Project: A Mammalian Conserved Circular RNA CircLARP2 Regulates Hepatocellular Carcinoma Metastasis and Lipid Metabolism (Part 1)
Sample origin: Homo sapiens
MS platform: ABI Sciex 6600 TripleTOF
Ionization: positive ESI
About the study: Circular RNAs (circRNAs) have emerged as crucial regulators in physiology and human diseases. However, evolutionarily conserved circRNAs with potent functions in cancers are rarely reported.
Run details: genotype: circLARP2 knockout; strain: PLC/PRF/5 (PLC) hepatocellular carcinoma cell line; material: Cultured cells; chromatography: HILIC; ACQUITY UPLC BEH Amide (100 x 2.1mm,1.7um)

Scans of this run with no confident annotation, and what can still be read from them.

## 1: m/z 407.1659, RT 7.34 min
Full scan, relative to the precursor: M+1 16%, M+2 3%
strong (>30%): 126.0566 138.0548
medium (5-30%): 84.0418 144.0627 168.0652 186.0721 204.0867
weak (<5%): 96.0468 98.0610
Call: [M+H-H2O]+ of C16H28N2O11; best candidate, uncertain: NAGOS-2, CC(=O)NC1C(O)OC(CO)C(OC2OC(CO)C(O)C(O)C2NC(C)=O)C1O. Likely class: Organooxygen compounds.
Candidates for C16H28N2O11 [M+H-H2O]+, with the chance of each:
0.69 NAGOS-2, CC(=O)NC1C(O)OC(CO)C(OC2OC(CO)C(O)C(O)C2NC(C)=O)C1O
0.07 GlcpNAc-(1->3)-GalpNAc, CC(=O)NC1C(OC2C(O)C(CO)OC(O)C2NC(C)=O)OC(CO)C(O)C1O
0.03 CC(=O)NC1C(O)OC(COC2OC(CO)C(O)C(O)C2NC(C)=O)C(O)C1O
0.21 something else
Peak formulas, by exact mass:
204.0867 C8H14NO5+
168.0652 C8H10NO3+
138.0548 C7H8NO2+

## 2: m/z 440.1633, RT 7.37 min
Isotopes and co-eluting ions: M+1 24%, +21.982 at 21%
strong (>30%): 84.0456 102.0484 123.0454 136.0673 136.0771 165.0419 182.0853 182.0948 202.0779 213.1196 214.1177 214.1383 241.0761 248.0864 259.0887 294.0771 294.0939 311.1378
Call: Likely formula C19H25N3O9 ([M+H]+, ion C19H26N3O9+). This scan alone may not settle the call.
Candidates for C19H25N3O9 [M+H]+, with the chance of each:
0.06 NC(CCC(=O)NC(CCC(=O)O)C(=O)NC(Cc1ccc(O)cc1)C(=O)O)C(=O)O (in silico)
0.05 Glu-Glu-Tyr, NC(CCC(=O)O)C(=O)NC(CCC(=O)O)C(=O)NC(Cc1ccc(O)cc1)C(=O)O
0.05 NC(CCC(=O)NC(CCC(=O)NC(Cc1ccc(O)cc1)C(=O)O)C(=O)O)C(=O)O (in silico)
0.84 something else
Peak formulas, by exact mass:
311.1378 C18H19N2O3+
294.0771 C17H12NO4+
248.0864 C8H14N3O6+
241.0761 C17H9N2+
214.1177 C9H16N3O3+
182.0948 C13H12N+
84.0456 C4H6NO+

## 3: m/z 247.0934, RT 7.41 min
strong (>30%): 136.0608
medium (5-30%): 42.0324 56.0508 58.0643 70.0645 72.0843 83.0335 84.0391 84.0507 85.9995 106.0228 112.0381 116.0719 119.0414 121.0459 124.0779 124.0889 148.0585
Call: Ion formula C10H11N6O2+; adduct and structure open. This scan alone may not settle the call.
Candidates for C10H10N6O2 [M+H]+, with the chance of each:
0.08 Nc1ncnc2c1ncn2C1CCC(=O)NC1=O (in silico)
0.04 O=C1CCC(C(=O)Nc2ncnc3nc[nH]c23)N1 (in silico)
0.88 something else
Peak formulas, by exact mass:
136.0608 C5H6N5+
112.0381 C5H6NO2+
70.0645 C4H8N+
56.0508 C3H6N+
42.0324 C2H4N+

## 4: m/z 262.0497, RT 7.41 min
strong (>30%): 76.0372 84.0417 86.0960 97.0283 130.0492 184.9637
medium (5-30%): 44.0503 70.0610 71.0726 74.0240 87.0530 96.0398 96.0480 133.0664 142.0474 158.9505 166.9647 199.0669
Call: Low-mass fragments fit 74.0240 C2H4NO2+, 44.0503 C2H6N+. The spectrum may be mixed.

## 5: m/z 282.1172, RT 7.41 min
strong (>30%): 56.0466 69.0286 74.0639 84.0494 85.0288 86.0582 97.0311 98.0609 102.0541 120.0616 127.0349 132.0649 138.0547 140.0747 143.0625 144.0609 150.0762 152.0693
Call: Precursor loses C5H8O4 to 150.0762, C6H12O6 to 102.0541. Low-mass fragments fit 132.0649 C5H10NO3+, 102.0541 C4H8NO2+, 98.0609 C5H8NO+, 85.0288 C4H5O2+.

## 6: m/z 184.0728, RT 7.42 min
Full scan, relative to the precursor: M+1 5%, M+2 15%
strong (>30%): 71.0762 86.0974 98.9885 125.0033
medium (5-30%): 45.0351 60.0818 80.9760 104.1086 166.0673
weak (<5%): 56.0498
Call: Ion formula C5H15NO4P+; adduct and structure open. This scan alone may not settle the call. Some main peaks are unassigned, so the spectrum may be mixed.

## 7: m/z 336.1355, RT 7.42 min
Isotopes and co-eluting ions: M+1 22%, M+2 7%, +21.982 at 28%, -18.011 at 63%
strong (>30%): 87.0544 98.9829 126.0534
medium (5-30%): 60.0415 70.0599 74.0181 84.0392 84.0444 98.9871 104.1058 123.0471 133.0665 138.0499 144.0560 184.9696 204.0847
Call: Low-mass fragments fit 104.1058 C5H14NO+, 87.0544 C3H7N2O+, 84.0444 C4H6NO+. Commonly read as 84.0444 (glutamate or glutamine fragment), though other structures fit.

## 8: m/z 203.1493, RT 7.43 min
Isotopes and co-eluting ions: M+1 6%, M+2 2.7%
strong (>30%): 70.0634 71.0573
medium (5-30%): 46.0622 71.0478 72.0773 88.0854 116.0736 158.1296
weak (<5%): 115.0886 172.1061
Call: Ion formula C8H19N4O2+; adduct and structure open. This scan alone may not settle the call. Some main peaks are unassigned, so the spectrum may be mixed.

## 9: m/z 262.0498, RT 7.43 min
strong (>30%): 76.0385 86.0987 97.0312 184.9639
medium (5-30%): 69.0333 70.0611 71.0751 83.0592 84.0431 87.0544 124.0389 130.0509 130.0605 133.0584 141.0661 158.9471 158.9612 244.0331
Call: Low-mass fragments fit 87.0544 C3H7N2O+, 76.0385 C2H6NO2+. The spectrum may be mixed.

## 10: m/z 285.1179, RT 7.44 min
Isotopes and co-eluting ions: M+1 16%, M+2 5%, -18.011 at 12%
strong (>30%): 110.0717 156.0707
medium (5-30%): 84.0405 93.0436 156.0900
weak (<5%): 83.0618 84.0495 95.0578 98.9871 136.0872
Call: Ion formula probably C11H17N4O5+. This spectrum alone may not be enough to confirm it.
Candidates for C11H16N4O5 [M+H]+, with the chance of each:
0.31 gamma-Glu-His, NC(CCC(=O)NC(Cc1cnc[nH]1)C(=O)O)C(=O)O
0.69 something else
Peak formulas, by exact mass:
110.0717 C5H8N3+
93.0436 C5H5N2+

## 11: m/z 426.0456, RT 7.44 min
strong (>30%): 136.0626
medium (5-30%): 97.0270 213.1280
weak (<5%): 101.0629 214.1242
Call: Likely formula C11H16N5O9PS ([M+H]+, ion C11H17N5O9PS+).
Candidates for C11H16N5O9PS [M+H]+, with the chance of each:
0.19 CS(=O)(=O)OP(=O)(O)OCC1OC(n2cnc3c(N)ncnc32)C(O)C1O (in silico)
0.04 Nc1ncnc2c1ncn2C1OC(COP(=O)(O)CS(=O)(=O)O)C(O)C1O
0.77 something else

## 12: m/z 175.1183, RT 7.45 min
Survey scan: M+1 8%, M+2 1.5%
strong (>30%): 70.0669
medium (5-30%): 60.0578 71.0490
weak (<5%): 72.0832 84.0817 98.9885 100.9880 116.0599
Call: Ion formula C6H15N4O2+; adduct and structure open. This scan alone may not settle the call. Some main peaks are unassigned, so the spectrum may be mixed.

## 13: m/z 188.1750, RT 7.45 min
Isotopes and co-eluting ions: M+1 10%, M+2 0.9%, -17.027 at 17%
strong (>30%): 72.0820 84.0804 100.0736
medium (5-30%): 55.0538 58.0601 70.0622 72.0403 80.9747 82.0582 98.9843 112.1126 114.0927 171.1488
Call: Likely formula C9H21N3O ([M+H]+, ion C9H22N3O+). This scan alone may not settle the call.
Candidates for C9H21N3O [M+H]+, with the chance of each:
0.23 N1-Acetylspermidine, CC(=O)NCCCNCCCCN
0.05 N8-Acetylspermidine, CC(=O)NCCCCNCCCN
0.72 something else
Peak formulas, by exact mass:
171.1488 C9H19N2O+ (NH3 lost)
112.1126 C7H14N+ (C2H8N2O lost)
84.0804 C5H10N+
72.0820 C4H10N+
55.0538 C4H7+

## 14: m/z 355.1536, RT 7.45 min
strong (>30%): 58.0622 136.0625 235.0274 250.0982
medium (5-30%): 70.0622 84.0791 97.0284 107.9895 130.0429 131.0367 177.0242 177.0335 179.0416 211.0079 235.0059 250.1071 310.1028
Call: Ion formula C14H23N6O3S+; adduct and structure open. Likely class: 5'-deoxyribonucleosides.
Candidates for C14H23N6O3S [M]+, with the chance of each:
0.30 S-Adenosylmethioninamine, C[S+](CCCN)CC1OC(n2cnc3c(N)ncnc32)C(O)C1O
0.70 something else
Peak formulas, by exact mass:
250.1071 C14H12N5+
136.0625 C5H6N5+
130.0429 C4H8N3S+
97.0284 C5H5O2+
84.0791 C5H10N+

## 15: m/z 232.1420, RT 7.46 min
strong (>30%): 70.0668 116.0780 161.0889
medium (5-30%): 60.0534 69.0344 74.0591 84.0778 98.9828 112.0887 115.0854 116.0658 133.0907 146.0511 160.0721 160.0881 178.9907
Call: Low-mass fragments fit 115.0854 C5H11N2O+, 74.0591 C3H8NO+, 69.0344 C4H5O+. The spectrum may be mixed.

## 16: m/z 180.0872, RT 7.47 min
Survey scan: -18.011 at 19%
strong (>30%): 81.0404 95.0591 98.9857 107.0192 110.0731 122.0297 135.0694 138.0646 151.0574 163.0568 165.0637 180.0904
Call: Ion formula probably C7H10N5O+. This scan alone may not settle the call. Some main peaks are unassigned, so the spectrum may be mixed.

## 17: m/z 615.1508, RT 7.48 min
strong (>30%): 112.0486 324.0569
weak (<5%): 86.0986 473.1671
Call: Ion formula C20H32N4O16P+; adduct and structure open. The spectrum may be mixed.

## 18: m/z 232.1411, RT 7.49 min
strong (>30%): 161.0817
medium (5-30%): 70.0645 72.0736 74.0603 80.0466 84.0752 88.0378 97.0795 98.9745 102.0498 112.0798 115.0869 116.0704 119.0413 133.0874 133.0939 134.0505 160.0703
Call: Low-mass fragments fit 115.0869 C5H11N2O+, 74.0603 C3H8NO+, 70.0645 C4H8N+. Commonly read as 70.0645 (proline immonium), though other structures fit. The spectrum may be mixed.

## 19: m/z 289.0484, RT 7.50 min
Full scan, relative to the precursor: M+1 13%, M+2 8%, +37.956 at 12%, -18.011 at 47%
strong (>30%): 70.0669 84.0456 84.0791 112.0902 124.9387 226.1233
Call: Ion formula probably C10H13N2O6S+. This scan alone may not settle the call. Some main peaks are unassigned, so the spectrum may be mixed.

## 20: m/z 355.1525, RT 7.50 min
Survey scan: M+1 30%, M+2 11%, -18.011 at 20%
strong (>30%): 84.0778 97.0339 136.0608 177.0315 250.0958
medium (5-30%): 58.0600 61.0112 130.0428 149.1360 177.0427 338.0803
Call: [M]+ of C14H23N6O3S; best candidate, uncertain: S-Adenosylmethioninamine, C[S+](CCCN)CC1OC(n2cnc3c(N)ncnc32)C(O)C1O.
Candidates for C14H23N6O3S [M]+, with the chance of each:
0.51 S-Adenosylmethioninamine, C[S+](CCCN)CC1OC(n2cnc3c(N)ncnc32)C(O)C1O
0.49 something else
Peak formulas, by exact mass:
250.0958 C7H16N5O3S+
177.0427 C4H9N4O2S+
136.0608 C5H6N5+
130.0428 C4H8N3S+
61.0112 C2H5S+

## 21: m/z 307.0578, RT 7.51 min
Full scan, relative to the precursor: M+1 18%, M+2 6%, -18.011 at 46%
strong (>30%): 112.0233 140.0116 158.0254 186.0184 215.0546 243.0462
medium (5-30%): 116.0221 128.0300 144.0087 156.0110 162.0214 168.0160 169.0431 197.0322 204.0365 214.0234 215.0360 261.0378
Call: Likely formula C10H14N2O7S ([M+H]+, ion C10H15N2O7S+). Likely class: Carboxylic acids and derivatives.
Peak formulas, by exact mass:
215.0546 C9H11O6+ (CH4N2OS lost)
215.0360 C9H11O4S+ (CH4N2O3 lost)
169.0431 C7H9N2OS+
162.0214 C5H8NO3S+
158.0254 C6H8NO2S+
156.0110 C6H6NO2S+
112.0233 CH6NO5+

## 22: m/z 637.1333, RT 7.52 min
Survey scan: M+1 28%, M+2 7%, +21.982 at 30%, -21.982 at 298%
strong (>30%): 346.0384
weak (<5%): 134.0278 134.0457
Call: [M+Na]+ of C20H31N4O16P, probably CMP-N-acetyl-beta-neuraminate, CC(=O)NC1C(O)CC(OP(=O)(O)OCC2OC(n3ccc(N)nc3=O)C(O)C2O)(C(=O)O)OC1C(O)C(O)CO. Likely class: Pyrimidine nucleotides. Another ion of the same compound would help confirm this.

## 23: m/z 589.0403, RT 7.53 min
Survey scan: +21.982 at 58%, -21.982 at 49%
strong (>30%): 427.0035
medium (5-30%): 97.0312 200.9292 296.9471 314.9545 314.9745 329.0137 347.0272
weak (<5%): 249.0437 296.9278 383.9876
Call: [M+Na]+ of C15H24N2O17P2; a weak lead is Uridine diphosphate glucose, O=c1nc(O)ccn1C1OC(COP(=O)(O)OP(=O)(O)OC2OC(CO)C(O)C(O)C2O)C(O)C1O or something close to it. Likely class: Pyrimidine nucleotides.
Candidates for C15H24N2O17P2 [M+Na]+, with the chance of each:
0.31 Uridine diphosphate glucose, O=c1nc(O)ccn1C1OC(COP(=O)(O)OP(=O)(O)OC2OC(CO)C(O)C(O)C2O)C(O)C1O
0.12 O=c1ccn(C2OC(COP(=O)(OC3OC(CO)C(O)C(O)C3O)OP(=O)(O)O)C(O)C2O)c(=O)[nH]1
0.07 O=c1ccn(C2OC(COP(=O)(O)OP(=O)(O)OC3OC(C(O)CO)C(O)C3O)C(O)C2O)c(=O)[nH]1
0.04 O=CC(O)C(O)C(O)C(CO)OP(=O)(OCC1OC(n2ccc(=O)[nH]c2=O)C(O)C1O)OP(=O)(O)O
0.46 something else

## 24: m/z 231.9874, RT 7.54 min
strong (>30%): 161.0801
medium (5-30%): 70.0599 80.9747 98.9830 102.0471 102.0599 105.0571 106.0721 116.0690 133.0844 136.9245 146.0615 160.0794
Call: Ion formula probably C4H8KN3O4P+. Another ion of the same compound would help confirm this. Some main peaks are unassigned, so the spectrum may be mixed.

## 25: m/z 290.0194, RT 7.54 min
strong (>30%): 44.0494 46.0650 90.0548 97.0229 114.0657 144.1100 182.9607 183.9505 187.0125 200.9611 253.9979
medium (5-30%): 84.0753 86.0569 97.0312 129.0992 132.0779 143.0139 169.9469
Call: Precursor loses 2 H2O to 253.9979. Low-mass fragments fit 90.0548 C3H8NO2+, 46.0650 C2H8N+, 44.0494 C2H6N+.
